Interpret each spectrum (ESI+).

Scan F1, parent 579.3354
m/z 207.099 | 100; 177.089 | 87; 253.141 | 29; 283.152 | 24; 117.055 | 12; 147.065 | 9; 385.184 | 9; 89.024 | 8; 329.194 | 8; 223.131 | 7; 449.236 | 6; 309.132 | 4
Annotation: By mass alone: 117.055 C5H9O3+, 89.024 C3H5O3+. Elutes at 476 s.

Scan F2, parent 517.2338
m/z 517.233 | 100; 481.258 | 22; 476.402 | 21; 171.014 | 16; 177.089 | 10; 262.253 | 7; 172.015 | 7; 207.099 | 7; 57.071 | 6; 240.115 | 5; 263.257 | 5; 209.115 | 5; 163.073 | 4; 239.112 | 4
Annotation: C27H39ClNaO6+; most likely C27H39ClO6 as [M+Na]+. No structure assigned. This ion alone may not settle the call. Estimated probability 0.81. Elutes at 479 s.
Peaks:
  57.071 C4H9+
  163.073 C8H12NaO2+
  177.089 C9H14NaO2+
  207.099 C10H16NaO3+
  209.115 C10H18NaO3+
  240.115 C16H16O2+•
  481.258 C27H38NaO6+ loss of HCl
  517.233 C27H39ClNaO6+ precursor

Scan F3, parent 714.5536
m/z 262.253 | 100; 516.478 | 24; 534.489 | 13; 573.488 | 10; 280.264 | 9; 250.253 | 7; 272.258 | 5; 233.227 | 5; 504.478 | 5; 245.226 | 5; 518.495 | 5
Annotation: Tentatively the lipid HexCer 34:2;O3 (C40H75NO9, [M+H]+). Estimated probability 0.63. Elutes at 480 s.
Peaks:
  233.227 C17H29+
  245.226 C18H29+
  250.253 C17H32N+
  262.253 C18H32N+
  272.258 C16H34NO2+
  280.264 C18H34NO+
  504.478 C33H62NO2+
  516.478 C34H62NO2+
  518.495 C34H64NO2+
  534.489 C34H64NO3+
  573.488 C37H65O4+

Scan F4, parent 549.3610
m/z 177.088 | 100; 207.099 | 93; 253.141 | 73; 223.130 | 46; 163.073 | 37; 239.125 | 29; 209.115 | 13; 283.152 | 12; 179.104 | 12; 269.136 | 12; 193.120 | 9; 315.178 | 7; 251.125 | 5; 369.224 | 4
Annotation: No annotation. Elutes at 482 s.

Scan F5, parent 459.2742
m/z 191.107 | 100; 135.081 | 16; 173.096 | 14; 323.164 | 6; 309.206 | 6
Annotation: Likely CCCCOCCOCC(O)COc1ccc(C(C)(C)c2ccc(OCC3CO3)cc2)cc1 (C27H38O6, [M+H]+). Class: Benzene and substituted derivatives. Estimated probability 0.71. Elutes at 483 s.
Ranked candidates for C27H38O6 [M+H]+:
  CCCCOCCOCC(O)COc1ccc(C(C)(C)c2ccc(OCC3CO3)cc2)cc1: 0.71
  none of these: 0.29
Peaks:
  135.081 C9H11O+
  173.096 C12H13O+
  191.107 C12H15O2+
  309.206 C18H29O4+

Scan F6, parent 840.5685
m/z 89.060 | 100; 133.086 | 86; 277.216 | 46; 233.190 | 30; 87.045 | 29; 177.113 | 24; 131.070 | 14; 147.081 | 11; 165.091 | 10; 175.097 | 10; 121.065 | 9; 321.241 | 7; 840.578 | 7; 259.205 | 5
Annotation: C42H82NO15+; most likely C42H78O15 as [M+NH4]+. No structure assigned. Estimated probability 0.74. Elutes at 484 s.
Ranked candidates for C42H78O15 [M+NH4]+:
  Triton X-100.14, CC(C)(C)CC(C)(C)c1ccc(OCCOCCOCCOCCOCCOCCOCCOCCOCCOCCOCCOCCOCCOCCO)cc1: 0.30
  CCCCCCCCc1ccc(OCCOCCOCCOCCOCCOCCOCCOCCOCCOCCOCCOCCOCCOCCO)cc1: 0.15
  none of these: 0.55
Peaks:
  87.045 C4H7O2+
  89.060 C4H9O2+
  121.065 C8H9O+
  131.070 C6H11O3+
  133.086 C6H13O3+
  147.081 C10H11O+
  165.091 C10H13O2+
  175.097 C8H15O4+
  177.113 C8H17O4+
  233.190 C16H25O+
  259.205 C18H27O+
  277.216 C18H29O2+
  321.241 C20H33O3+
  840.578 C42H82NO15+ precursor

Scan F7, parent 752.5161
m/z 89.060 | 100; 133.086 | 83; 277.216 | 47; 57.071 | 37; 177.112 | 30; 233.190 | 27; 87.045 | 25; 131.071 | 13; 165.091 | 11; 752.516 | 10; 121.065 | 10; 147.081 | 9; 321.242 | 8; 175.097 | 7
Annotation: Likely CC(C)(C)CC(C)(C)c1ccc(OCCOCCOCCOCCOCCOCCOCCOCCOCCOCCOCCOCCO)cc1 (C38H70O13, [M+NH4]+). Class: Benzene and substituted derivatives. Estimated probability 0.73. Elutes at 486 s.
Ranked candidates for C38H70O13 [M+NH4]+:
  CC(C)(C)CC(C)(C)c1ccc(OCCOCCOCCOCCOCCOCCOCCOCCOCCOCCOCCOCCO)cc1: 0.73
  CCCCCCCCc1ccc(OCCOCCOCCOCCOCCOCCOCCOCCOCCOCCOCCOCCO)cc1: 0.04
  none of these: 0.23
Peaks:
  57.071 C4H9+
  87.045 C4H7O2+
  89.060 C4H9O2+
  121.065 C8H9O+
  131.071 C6H11O3+
  133.086 C6H13O3+
  147.081 C10H11O+
  165.091 C10H13O2+
  175.097 C8H15O4+
  177.112 C8H17O4+
  233.190 C16H25O+
  277.216 C18H29O2+
  321.242 C20H33O3+
  752.516 C38H74NO13+ precursor

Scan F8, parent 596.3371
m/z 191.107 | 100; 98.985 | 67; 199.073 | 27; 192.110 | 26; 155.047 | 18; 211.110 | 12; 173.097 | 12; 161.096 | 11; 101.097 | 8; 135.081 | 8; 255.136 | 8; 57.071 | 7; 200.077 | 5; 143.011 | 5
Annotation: C31H51NO8P+; most likely C31H47O8P as [M+NH4]+. No structure assigned. Estimated probability 0.73. Elutes at 486 s.
Peaks:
  57.071 C4H9+
  98.985 H4O4P+
  101.097 C6H13O+
  135.081 C9H11O+
  143.011 C2H8O5P+
  155.047 C4H12O4P+
  161.096 C11H13O+
  173.097 C12H13O+
  191.107 C12H15O2+
  199.073 C6H16O5P+
  211.110 C8H20O4P+
  255.136 C10H24O5P+

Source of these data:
Organism or sample type: Hypericum perforatum
MS platform: Orbitrap Fusion
Setting: botanical garden, adult live plants
Material: flower
Project: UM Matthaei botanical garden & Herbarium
Tags: Plant peptides
Accession: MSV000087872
